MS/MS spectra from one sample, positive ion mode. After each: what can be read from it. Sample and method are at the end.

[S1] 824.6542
- 765.582|100 C43H83NaO7P+
- 146.983|59 C2H5NaO4P+
- 619.606|45 C41H79O3+
- 641.591|27 C43H77O3+
- 824.661|18 C46H92NNaO7P+ precursor
- 640.604|10
- 184.074|7
- 764.595|5 C43H84NNaO6P+
ID: Best ion formula, uncertain: C46H92NNaO7P+. Likely class: Glycerophospholipids. It comes off at 24.2 min.

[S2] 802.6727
- 184.001|100 C3H7NO6P+
- 759.468|4
- 760.517|3
- 167.930|2
ID: Tentatively the lipid PC O-38:1 (C46H92NO7P, [M+H]+). It comes off at 24.2 min.

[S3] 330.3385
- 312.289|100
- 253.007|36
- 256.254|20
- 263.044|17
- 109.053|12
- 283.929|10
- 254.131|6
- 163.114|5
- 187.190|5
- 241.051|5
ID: Best ion formula, uncertain: C20H44NO2+. A better scan would help confirm this. Much of the strong signal is not assigned to this ion. It comes off at 24.2 min.

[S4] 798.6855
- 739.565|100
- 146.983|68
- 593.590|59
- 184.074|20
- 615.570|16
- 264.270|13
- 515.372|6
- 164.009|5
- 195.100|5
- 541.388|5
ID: Best ion formula, uncertain: C47H92NO8+. A better scan would help confirm this. It comes off at 24.3 min.

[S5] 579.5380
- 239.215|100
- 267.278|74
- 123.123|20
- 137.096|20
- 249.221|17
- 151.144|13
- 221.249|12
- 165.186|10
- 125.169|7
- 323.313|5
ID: Ion formula C37H71O4+; adduct and structure open. A better scan would help confirm this. Much of the strong signal is not assigned to this ion. It comes off at 24.4 min.

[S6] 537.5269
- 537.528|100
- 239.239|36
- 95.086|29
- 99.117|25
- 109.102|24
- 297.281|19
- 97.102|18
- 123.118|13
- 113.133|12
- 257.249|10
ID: Formula candidates: C35H69O3+ (94% of fragment height). The first would be C35H68O3 as [M+H]+. Under C35H69O3+: peaks explained: 297.281 C19H37O2+, 257.249 C16H33O2+, 239.239 C16H31O+, 123.118 C9H15+, 113.133 C8H17+, 109.102 C8H13+, 99.117 C7H15+, 97.102 C7H13+, 95.086 C7H11+. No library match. It comes off at 24.4 min.

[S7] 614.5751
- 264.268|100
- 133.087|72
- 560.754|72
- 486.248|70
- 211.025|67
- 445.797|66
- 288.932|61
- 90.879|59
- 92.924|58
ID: Best ion formula, uncertain: C37H76NO5+. A better scan would help confirm this. It comes off at 24.4 min.

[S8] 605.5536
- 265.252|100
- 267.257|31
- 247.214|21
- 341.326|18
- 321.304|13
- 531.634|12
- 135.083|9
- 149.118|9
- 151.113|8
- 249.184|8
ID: Best ion formula, uncertain: C39H73O4+. It comes off at 24.5 min.

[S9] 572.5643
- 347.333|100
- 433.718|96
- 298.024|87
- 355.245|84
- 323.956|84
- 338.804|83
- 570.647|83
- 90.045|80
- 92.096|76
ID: Best ion formula, uncertain: C35H74NO4+. A better scan would help confirm this. It comes off at 24.5 min.

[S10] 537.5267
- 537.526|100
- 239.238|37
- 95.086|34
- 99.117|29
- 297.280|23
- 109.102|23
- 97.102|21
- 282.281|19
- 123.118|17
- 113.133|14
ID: Formula candidates: C35H69O3+ (86% of fragment height). The first would be C35H68O3 as [M+H]+. Under C35H69O3+: main product ions: 297.280 C19H37O2+, 239.238 C16H31O+, 123.118 C9H15+, 113.133 C8H17+, 109.102 C8H13+, 99.117 C7H15+, 97.102 C7H13+, 95.086 C7H11+. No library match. It comes off at 24.6 min.

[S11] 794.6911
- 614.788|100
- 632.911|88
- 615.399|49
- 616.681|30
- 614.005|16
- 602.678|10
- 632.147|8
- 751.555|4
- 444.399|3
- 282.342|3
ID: Ion formula C48H92NO7+; adduct and structure open. A better scan would help confirm this. Much of the strong signal is not assigned to this ion. It comes off at 24.6 min.

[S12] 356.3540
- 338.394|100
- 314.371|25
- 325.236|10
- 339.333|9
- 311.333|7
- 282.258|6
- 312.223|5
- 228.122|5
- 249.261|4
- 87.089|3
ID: Ion formula C22H46NO2+; adduct and structure open. Much of the strong signal is not assigned to this ion. It comes off at 24.6 min.

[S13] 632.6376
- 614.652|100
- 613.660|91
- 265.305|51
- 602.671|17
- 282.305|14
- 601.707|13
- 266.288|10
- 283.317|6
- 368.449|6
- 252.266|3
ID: Best ion formula, uncertain: C42H82NO2+. A better scan would help confirm this. Much of the strong signal is not assigned to this ion. It comes off at 24.7 min.

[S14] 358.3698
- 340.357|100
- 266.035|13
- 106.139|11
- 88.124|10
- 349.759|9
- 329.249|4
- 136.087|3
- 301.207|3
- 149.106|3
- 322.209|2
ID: Best ion formula, uncertain: C22H48NO2+. It comes off at 24.7 min.

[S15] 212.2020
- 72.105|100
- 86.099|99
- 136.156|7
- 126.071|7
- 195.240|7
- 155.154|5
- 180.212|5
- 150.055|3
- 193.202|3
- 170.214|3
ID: Best ion formula, uncertain: C13H26NO+. Much of the strong signal is not assigned to this ion. It comes off at 24.8 min.

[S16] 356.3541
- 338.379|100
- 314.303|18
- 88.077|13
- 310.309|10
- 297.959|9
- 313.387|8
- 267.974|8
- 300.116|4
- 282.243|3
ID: Ion formula C22H46NO2+; adduct and structure open. Much of the strong signal is not assigned to this ion. It comes off at 24.8 min.

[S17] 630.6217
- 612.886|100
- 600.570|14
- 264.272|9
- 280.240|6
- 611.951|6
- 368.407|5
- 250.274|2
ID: Ion formula C42H80NO2+; adduct and structure open. A better scan would help confirm this. Much of the strong signal is not assigned to this ion. It comes off at 24.8 min.

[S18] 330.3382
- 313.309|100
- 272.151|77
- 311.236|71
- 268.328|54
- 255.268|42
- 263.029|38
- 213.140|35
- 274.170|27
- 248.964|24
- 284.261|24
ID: C20H44NO2+; most likely C20H40O2 as [M+NH4]+. No structure assigned. Much of the strong signal is not assigned to this ion. It comes off at 24.8 min.

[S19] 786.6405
- 395.354|100 C25H47O3+
- 184.074|33 C5H15NO4P+
- 392.295|16 C20H43NO4P+
- 367.323|13 C23H43O3+
- 423.386|12 C27H51O3+
- 294.317|9 C20H40N+
- 321.317|5 C22H41O+
- 313.276|5 C19H37O3+
- 97.102|5 C7H13+
- 95.086|4 C7H11+
ID: Tentatively the lipid PE O-40:2 (C45H88NO7P, [M+H]+). It comes off at 24.9 min.

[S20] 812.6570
- 474.373|100 C26H53NO4P+
- 392.309|18
- 794.631|17
- 339.274|16
- 390.278|11 C20H41NO4P+
- 421.369|10 C27H49O3+
- 423.355|4
- 768.639|4
- 418.422|3
- 446.327|3
ID: C47H91NO7P+; most likely C47H92NO8P as [M+H-H2O]+. No structure assigned. Likely class: Glycerophospholipids. It comes off at 25.0 min.

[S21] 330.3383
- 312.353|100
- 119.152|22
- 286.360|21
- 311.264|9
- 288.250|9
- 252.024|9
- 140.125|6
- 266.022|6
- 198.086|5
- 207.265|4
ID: Best ion formula, uncertain: C20H44NO2+. Much of the strong signal is not assigned to this ion. It comes off at 25.0 min.

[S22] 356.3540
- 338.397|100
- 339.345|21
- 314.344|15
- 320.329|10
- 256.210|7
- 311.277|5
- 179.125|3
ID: Best ion formula, uncertain: C22H46NO2+. Much of the strong signal is not assigned to this ion. It comes off at 25.1 min.

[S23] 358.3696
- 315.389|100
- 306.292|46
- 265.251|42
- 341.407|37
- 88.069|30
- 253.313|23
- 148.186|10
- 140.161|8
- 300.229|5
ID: Best ion formula, uncertain: C22H48NO2+. Much of the strong signal is not assigned to this ion. It comes off at 25.1 min.

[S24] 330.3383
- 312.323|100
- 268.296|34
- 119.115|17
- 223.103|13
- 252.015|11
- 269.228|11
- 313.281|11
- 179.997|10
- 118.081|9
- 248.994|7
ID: Best ion formula, uncertain: C20H44NO2+. It comes off at 25.2 min.

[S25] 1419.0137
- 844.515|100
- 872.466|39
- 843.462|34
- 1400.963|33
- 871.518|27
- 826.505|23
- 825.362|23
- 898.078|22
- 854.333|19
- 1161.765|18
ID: Best ion formula, uncertain: C77H146NO17P2+. Much of the strong signal is not assigned to this ion. It comes off at 25.2 min.

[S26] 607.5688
- 607.570|100 C39H75O4+ precursor
- 95.086|58 C7H11+
- 109.102|43 C8H13+
- 97.102|36 C7H13+
- 123.118|25 C9H15+
- 267.270|24 C18H35O+
- 111.118|17 C8H15+
- 137.133|12 C10H17+
- 249.259|7 C18H33+
- 151.149|4 C11H19+
ID: Ion formula C39H75O4+; adduct and structure open. Likely class: Glycerolipids. It comes off at 25.2 min.

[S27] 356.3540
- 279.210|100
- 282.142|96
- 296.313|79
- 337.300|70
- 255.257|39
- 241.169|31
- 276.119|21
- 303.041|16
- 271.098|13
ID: Best ion formula, uncertain: C22H46NO2+. Much of the strong signal is not assigned to this ion. It comes off at 25.2 min.

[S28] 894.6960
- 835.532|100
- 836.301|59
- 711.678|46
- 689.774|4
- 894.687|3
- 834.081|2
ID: Best ion formula, uncertain: C50H98NNaO8P+. This ion alone may not settle the call. Much of the strong signal is not assigned to this ion. It comes off at 25.3 min.

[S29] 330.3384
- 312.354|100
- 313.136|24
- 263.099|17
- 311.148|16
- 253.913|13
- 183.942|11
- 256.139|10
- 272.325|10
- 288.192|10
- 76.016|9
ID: Best ion formula, uncertain: C20H44NO2+. Much of the strong signal is not assigned to this ion. It comes off at 25.3 min.

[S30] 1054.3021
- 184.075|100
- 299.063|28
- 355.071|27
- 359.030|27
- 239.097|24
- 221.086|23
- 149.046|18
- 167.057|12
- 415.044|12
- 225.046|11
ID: Reads as siloxane background ion. A better scan would help confirm this. It comes off at 25.4 min.

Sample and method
Source: Homo sapiens
Mass spectrometer: LTQ Orbitrap Velos
Strain: HEK293T
Time: 48 h
Material: cells
Treatment: viral protein NSP9 plasmid
Title: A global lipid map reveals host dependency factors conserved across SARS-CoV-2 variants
